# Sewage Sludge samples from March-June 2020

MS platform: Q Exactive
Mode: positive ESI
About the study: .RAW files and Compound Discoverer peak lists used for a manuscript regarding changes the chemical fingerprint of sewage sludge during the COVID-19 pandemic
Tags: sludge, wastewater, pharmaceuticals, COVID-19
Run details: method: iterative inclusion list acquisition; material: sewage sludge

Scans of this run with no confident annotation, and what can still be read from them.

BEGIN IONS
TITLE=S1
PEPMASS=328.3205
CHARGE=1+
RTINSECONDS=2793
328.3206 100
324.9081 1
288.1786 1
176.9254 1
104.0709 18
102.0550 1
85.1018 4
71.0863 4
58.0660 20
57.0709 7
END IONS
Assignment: Likely carboxymethyl-hexadecyl-dimethylazanium, CCCCCCCCCCCCCCCC[N+](C)(C)CC(=O)[O-] or a close isomer (C20H41NO2, [M+H]+). Likely class: Carboxylic acids and derivatives. Confidence 0.81.
Peak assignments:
m/z 57.0709 C4H9+
m/z 58.0660 C3H8N+
m/z 71.0863 C5H11+
m/z 85.1018 C6H13+
m/z 102.0550 C4H8NO2+
m/z 104.0709 C4H10NO2+
m/z 328.3206 C20H42NO2+ (precursor)
Chance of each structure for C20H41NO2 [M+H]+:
carboxymethyl-hexadecyl-dimethylazanium, CCCCCCCCCCCCCCCC[N+](C)(C)CC(=O)[O-] 0.81
other 0.19

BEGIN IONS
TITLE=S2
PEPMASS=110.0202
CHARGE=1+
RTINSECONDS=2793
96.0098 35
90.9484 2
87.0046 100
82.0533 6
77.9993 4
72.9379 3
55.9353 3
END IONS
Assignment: Likely magnesium adduct ion: MgC2H4N3O+. Confidence 0.92.

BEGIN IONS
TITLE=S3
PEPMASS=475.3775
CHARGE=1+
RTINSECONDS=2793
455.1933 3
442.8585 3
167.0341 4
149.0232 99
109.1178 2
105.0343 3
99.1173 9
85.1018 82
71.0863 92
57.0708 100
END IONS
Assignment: C30H51O4+; most likely C30H50O4 as [M+H]+. No structure assigned. Likely class: Benzene and substituted derivatives. Confidence 0.88.
Peak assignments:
m/z 57.0708 C4H9+
m/z 71.0863 C5H11+
m/z 85.1018 C6H13+
m/z 99.1173 C7H15+
m/z 149.0232 C8H5O3+
m/z 167.0341 C8H7O4+
Chance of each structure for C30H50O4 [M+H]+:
bis(9-methyldecyl) benzene-1,2-dicarboxylate, CC(C)CCCCCCCCOC(=O)c1ccccc1C(=O)OCCCCCCCCC(C)C 0.15
Diundecyl phthalate, CCCCCCCCCCCOC(=O)c1ccccc1C(=O)OCCCCCCCCCCC 0.07
bis(3,7,7-trimethyloctyl) benzene-1,2-dicarboxylate, CC(CCCC(C)(C)C)CCOC(=O)c1ccccc1C(=O)OCCC(C)CCCC(C)(C)C 0.05
other 0.73

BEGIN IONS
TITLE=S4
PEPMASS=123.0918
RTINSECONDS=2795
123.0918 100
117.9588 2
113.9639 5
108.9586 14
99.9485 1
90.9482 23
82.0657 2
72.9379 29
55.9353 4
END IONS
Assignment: Tentative composition C7H11N2+. This spectrum alone may not be enough to confirm it.

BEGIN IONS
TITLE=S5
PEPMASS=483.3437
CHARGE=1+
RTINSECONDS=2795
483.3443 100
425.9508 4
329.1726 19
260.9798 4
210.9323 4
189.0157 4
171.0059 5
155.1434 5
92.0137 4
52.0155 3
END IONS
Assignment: C29H48NaO4+; most likely C29H48O4 as [M+Na]+. No structure assigned. Likely class: Benzene and substituted derivatives. Another ion of the same compound would help confirm this. Confidence 0.87.
Peak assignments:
m/z 155.1434 C10H19O+
m/z 189.0157 C8H6NaO4+
m/z 329.1726 C18H26NaO4+
m/z 483.3443 C29H48NaO4+ (precursor)

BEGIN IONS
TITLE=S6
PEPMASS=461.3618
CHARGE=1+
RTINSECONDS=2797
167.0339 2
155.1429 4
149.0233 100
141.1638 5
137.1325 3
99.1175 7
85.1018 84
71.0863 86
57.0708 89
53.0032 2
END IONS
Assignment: Tentatively CC(C)CCCCCCCCOC(=O)c1ccccc1C(=O)OCCCCCCCC(C)C or a related isomer (C29H48O4, [M+H]+). Likely class: Benzene and substituted derivatives. Confidence 0.51.
Peak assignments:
m/z 57.0708 C4H9+
m/z 71.0863 C5H11+
m/z 85.1018 C6H13+
m/z 99.1175 C7H15+
m/z 141.1638 C10H21+
m/z 149.0233 C8H5O3+
m/z 155.1429 C10H19O+
Chance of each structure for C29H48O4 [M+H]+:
CC(C)CCCCCCCCOC(=O)c1ccccc1C(=O)OCCCCCCCC(C)C 0.16
1-O-decyl 2-O-undecyl benzene-1,2-dicarboxylate, CCCCCCCCCCCOC(=O)c1ccccc1C(=O)OCCCCCCCCCC 0.08
CC(C)CCCCCCCCCCOC(=O)c1ccccc1C(=O)OCCCCCC(C)C 0.05
1-O-decyl 2-O-(9-methyldecyl) benzene-1,2-dicarboxylate, CCCCCCCCCCOC(=O)c1ccccc1C(=O)OCCCCCCCCC(C)C 0.04
2-O-(8-methylnonyl) 1-O-undecyl benzene-1,2-dicarboxylate, CCCCCCCCCCCOC(=O)c1ccccc1C(=O)OCCCCCCCC(C)C 0.03
other 0.64

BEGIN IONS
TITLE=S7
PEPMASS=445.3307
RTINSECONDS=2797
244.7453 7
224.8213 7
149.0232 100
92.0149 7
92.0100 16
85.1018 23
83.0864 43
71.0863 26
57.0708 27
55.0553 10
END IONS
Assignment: C28H45O4+; most likely C28H44O4 as [M+H]+. No structure assigned. Confidence 0.84.
Peak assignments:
m/z 55.0553 C4H7+
m/z 57.0708 C4H9+
m/z 71.0863 C5H11+
m/z 83.0864 C6H11+
m/z 85.1018 C6H13+
m/z 149.0232 C8H5O3+

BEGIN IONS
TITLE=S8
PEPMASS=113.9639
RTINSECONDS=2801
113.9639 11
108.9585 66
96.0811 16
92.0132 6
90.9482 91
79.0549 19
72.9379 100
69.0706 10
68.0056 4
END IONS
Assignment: Likely iron adduct ion: FeC2H4NO+. Confidence 0.97.
